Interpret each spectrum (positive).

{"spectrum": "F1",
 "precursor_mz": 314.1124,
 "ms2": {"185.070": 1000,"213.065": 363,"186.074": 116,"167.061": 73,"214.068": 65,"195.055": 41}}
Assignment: Losses from the precursor: C5H7NO3 to 185.070. [M+H]+ of C16H15N3O4, probably CC(O)C(NC(=O)c1cc2c(cn1)[nH]c1ccccc12)C(=O)O. Confidence 0.72. Elutes at 212 s.
Chance of each structure for C16H15N3O4 [M+H]+: CC(O)C(NC(=O)c1cc2c(cn1)[nH]c1ccccc12)C(=O)O: 0.72 | not listed: 0.28

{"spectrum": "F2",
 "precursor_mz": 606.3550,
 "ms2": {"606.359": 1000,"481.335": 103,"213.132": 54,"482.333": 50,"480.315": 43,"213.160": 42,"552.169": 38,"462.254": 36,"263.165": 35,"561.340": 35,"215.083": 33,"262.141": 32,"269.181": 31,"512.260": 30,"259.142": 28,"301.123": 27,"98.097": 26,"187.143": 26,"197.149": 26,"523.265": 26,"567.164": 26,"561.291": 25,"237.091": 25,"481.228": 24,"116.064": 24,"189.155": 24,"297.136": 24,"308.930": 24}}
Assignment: Low-mass fragments fit 98.097 C6H12N+. No formula scored well. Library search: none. Elutes at 214 s.

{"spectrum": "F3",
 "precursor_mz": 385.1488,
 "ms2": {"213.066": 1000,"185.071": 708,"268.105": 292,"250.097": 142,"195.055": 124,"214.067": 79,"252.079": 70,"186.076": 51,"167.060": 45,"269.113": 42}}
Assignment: Reads as metal adduct ion. Confidence 0.52. Elutes at 215 s.

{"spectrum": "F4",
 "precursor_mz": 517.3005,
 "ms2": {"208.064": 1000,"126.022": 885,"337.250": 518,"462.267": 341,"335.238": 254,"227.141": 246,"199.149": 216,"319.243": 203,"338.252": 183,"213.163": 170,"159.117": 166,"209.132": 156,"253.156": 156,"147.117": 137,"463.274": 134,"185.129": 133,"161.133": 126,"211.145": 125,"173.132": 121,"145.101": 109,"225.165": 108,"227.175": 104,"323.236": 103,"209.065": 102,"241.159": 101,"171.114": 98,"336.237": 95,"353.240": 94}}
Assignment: [M+H]+ of C26H45NO7S; probably taurohyocholic acid, CC(CCC(=O)NCCS(=O)(=O)O)C1CCC2C3C(O)C(O)C4CC(O)CCC4(C)C3CCC12C or a near isomer. What was isolated is the M+1 isotope of that ion. Confidence 0.76. Elutes at 235 s.

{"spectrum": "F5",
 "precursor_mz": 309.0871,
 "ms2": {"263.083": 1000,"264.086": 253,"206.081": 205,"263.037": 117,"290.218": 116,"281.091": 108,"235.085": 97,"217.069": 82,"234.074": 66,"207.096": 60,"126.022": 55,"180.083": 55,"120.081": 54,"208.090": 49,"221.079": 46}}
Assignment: Losses from the precursor: CO to 281.091, CH2O2 to 263.083. Fragment formulas: 281.091 C16H13N2O3+, 235.085 C15H11N2O+. Tentative composition C17H13N2O4+. Elutes at 237 s.

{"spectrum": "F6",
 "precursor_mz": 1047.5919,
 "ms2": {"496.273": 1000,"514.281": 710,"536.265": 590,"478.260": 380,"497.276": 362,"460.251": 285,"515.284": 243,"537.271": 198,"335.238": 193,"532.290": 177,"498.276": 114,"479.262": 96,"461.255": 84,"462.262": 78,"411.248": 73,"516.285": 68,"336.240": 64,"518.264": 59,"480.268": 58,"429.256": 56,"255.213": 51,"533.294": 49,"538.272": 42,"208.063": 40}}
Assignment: Tentative composition C56H91N2O12S2+. Another ion of the same compound would help confirm this. Confidence 0.63. Elutes at 239 s.

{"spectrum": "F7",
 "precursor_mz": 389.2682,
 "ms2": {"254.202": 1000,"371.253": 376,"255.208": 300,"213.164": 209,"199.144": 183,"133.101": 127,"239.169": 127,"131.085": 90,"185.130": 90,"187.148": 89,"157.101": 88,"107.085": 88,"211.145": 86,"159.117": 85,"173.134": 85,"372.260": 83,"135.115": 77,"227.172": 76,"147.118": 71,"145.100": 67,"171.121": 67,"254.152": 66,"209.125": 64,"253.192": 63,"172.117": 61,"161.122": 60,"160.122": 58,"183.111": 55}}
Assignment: Assigned ions: 371.253 C24H35O3+, 213.164 C16H21+. [M+H-2H2O]+ of C24H40O6; a weak lead is alpha-Phocaecholic acid, CC(CC(O)C(=O)O)C1CCC2C3C(O)CC4CC(O)CCC4(C)C3CC(O)C12C or something close to it. Confidence 0.51. Elutes at 263 s.
Chance of each structure for C24H40O6 [M+H-2H2O]+: alpha-Phocaecholic acid, CC(CC(O)C(=O)O)C1CCC2C3C(O)CC4CC(O)CCC4(C)C3CC(O)C12C: 0.39 | CC(CC(O)C(=O)O)C1CC(O)C2C3C(O)CC4CC(O)CCC4(C)C3CCC12C: 0.05 | CC(CCC(=O)OO)C1CCC2C3C(O)CC4CC(O)CCC4(C)C3CC(O)C12C: 0.04 | not listed: 0.52

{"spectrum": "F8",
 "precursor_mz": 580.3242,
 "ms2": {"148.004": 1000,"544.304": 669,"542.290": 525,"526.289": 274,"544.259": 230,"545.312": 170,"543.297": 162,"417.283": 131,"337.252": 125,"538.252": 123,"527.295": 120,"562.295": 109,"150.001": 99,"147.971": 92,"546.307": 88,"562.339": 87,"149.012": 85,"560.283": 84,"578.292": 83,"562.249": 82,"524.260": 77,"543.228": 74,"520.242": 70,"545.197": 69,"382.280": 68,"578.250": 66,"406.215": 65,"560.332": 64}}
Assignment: Losses from the precursor: 2 H2O to 544.304, 3 H2O to 526.289. Main product ions: 524.260 C25H43NNaO7S+, 148.004 C2H7NNaO3S+. Tentative composition C29H51NNaO7S+. Likely class: Steroids and steroid derivatives. Confidence 0.78. Elutes at 299 s.
Chance of each structure for C29H51NO7S [M+Na]+: CC(CCCC(C)C1CCC2C3C(O)CC4CC(O)CCC4(C)C3CC(O)C12C)C(=O)NCCS(=O)(=O)O: 0.15 | CC(CCCC(C)C1CCC2C3C(O)CC4CC(O)CC(O)C4(C)C3CCC12C)C(=O)NCCS(=O)(=O)O: 0.03 | not listed: 0.82

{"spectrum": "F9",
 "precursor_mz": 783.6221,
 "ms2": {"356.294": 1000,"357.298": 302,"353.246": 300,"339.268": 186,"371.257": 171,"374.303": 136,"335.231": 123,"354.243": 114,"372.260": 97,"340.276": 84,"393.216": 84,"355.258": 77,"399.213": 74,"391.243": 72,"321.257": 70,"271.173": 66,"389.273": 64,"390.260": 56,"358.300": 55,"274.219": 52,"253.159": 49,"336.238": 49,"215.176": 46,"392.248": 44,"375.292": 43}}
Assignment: The ion is C48H83N2O6+. This scan alone may not settle the call. Confidence 0.92. Elutes at 305 s.
Chance of each structure for C24H41NO3 [2M+H]+: CC(CCC(N)=O)C1CCC2C3CC(O)C4CC(O)CCC4(C)C3CCC12C (in silico): 0.14 | CC(CCC(N)=O)C1CCC2C3C(O)CC4CC(O)CCC4(C)C3CCC12C: 0.12 | not listed: 0.74

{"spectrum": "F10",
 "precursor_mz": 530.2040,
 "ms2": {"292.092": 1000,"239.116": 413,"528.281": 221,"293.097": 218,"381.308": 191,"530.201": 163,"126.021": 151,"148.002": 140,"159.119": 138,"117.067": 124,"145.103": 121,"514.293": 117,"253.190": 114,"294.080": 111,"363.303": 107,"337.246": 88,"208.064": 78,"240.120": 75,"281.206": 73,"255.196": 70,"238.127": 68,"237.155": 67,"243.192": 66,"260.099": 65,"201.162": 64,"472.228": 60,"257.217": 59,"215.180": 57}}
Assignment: Ion C31H29N3NaO4+, likely [M+Na]+ of C31H29N3O4; structure open. This scan alone may not settle the call. Confidence 0.72. Elutes at 317 s.
Chance of each structure for C31H29N3O4 [M+Na]+: O=C(NC(COC(=O)C(Cc1ccccc1)NC(=O)c1cccnc1)Cc1ccccc1)c1ccccc1: 0.29 | O=C(NC(COC(=O)C(Cc1ccccc1)NC(=O)c1ccncc1)Cc1ccccc1)c1ccccc1: 0.18 | not listed: 0.53

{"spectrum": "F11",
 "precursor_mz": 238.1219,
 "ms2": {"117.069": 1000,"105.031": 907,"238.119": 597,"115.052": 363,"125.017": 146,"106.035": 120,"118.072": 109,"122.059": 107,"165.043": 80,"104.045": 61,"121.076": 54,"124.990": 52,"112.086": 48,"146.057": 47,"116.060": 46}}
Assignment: Peaks explained: 122.059 C7H8NO+, 117.069 C9H9+, 115.052 C9H7+, 105.031 C7H5O+. [M+H]+ of C16H15NO; best candidate, uncertain: N-(2,3-dihydro-1H-inden-2-yl)benzamide, O=C(NC1Cc2ccccc2C1)c1ccccc1. Confidence 0.64. Elutes at 359 s.
Chance of each structure for C16H15NO [M+H]+: N-(2,3-dihydro-1H-inden-2-yl)benzamide, O=C(NC1Cc2ccccc2C1)c1ccccc1: 0.64 | not listed: 0.36

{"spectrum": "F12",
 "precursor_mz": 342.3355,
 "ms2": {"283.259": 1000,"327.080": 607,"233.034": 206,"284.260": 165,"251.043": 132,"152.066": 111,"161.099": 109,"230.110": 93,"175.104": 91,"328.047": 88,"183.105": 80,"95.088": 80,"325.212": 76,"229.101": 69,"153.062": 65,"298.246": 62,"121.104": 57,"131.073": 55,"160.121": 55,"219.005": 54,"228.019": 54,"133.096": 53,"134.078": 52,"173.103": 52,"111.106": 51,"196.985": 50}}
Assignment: Losses from the precursor: C3H9N to 283.259. Tentative composition C21H44NO2+. Elutes at 368 s.

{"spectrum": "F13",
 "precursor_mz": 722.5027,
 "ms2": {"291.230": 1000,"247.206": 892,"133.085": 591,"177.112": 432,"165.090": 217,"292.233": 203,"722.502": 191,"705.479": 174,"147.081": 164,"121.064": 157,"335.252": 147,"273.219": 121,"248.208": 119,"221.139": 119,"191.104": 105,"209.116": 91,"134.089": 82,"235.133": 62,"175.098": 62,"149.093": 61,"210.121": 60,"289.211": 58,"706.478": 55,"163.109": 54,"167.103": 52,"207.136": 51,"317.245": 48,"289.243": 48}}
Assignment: Fragments: 291.230 C19H31O2+, 247.206 C17H27O+, 133.085 C6H13O3+. [M+NH4]+ of C37H68O12; a weak lead is CCCCCCCCCc1ccc(OCCOCCOCCOCCOCCOCCOCCOCCOCCOCCOCCO)cc1 or something close to it. Likely class: Phenol ethers. Confidence 0.52. Elutes at 382 s.
Chance of each structure for C37H68O12 [M+NH4]+: CCCCCCCCCc1ccc(OCCOCCOCCOCCOCCOCCOCCOCCOCCOCCOCCO)cc1: 0.39 | CCCCCCC(C)(C)c1ccc(OCCOCCOCCOCCOCCOCCOCCOCCOCCOCCOCCO)cc1: 0.05 | CCC(C)CCC(CC)c1ccc(OCCOCCOCCOCCOCCOCCOCCOCCOCCOCCOCCO)cc1: 0.05 | CCCCCC(C)(CC)c1ccc(OCCOCCOCCOCCOCCOCCOCCOCCOCCOCCOCCO)cc1: 0.04 | not listed: 0.47

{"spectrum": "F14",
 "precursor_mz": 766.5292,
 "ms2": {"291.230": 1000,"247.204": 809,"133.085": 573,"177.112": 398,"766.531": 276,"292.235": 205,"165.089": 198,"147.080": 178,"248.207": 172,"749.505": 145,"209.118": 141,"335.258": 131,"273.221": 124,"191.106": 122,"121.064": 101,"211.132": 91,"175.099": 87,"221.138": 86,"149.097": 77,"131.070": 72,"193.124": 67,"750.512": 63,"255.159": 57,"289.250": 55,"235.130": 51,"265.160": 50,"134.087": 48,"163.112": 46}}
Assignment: Losses from the precursor: NH3 to 749.505. Assigned ions: 291.230 C19H31O2+, 247.204 C17H27O+, 133.085 C6H13O3+. [M+NH4]+ of C39H72O13; a weak lead is CCCCCCCCCc1ccc(OCCOCCOCCOCCOCCOCCOCCOCCOCCOCCOCCOCCO)cc1 or something close to it. Confidence 0.52. Elutes at 387 s.
Chance of each structure for C39H72O13 [M+NH4]+: CCCCCCCCCc1ccc(OCCOCCOCCOCCOCCOCCOCCOCCOCCOCCOCCOCCO)cc1: 0.36 | CCC(C)CCC(CC)c1ccc(OCCOCCOCCOCCOCCOCCOCCOCCOCCOCCOCCOCCO)cc1: 0.04 | CCCCCCC(C)(C)c1ccc(OCCOCCOCCOCCOCCOCCOCCOCCOCCOCCOCCOCCO)cc1: 0.03 | not listed: 0.57

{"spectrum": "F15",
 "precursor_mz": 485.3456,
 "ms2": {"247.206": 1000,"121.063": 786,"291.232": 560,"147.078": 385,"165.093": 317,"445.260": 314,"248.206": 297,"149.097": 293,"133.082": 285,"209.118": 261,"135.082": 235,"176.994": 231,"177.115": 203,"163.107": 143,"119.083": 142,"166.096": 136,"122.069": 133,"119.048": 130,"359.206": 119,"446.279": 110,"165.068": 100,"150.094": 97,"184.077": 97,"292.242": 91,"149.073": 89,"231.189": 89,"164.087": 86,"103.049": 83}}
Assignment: Tentative composition C27H49O7+. Confidence 0.81. Elutes at 393 s.
Chance of each structure for C27H48O7 [M+H]+: CCCCCCCCCc1ccc(OCCOCCOCCOCCOCCOCCO)cc1: 0.20 | CCC(C)CCC(CC)c1ccc(OCCOCCOCCOCCOCCOCCO)cc1: 0.11 | CCCCCCCCCc1ccccc1OCCOCCOCCOCCOCCOCCO: 0.10 | not listed: 0.59

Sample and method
Source given for the study: animalia
Instrument: maXis
Preparation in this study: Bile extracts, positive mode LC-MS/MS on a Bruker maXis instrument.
Material: bile
Method: positive mode LC-MS/MS, maXis
Data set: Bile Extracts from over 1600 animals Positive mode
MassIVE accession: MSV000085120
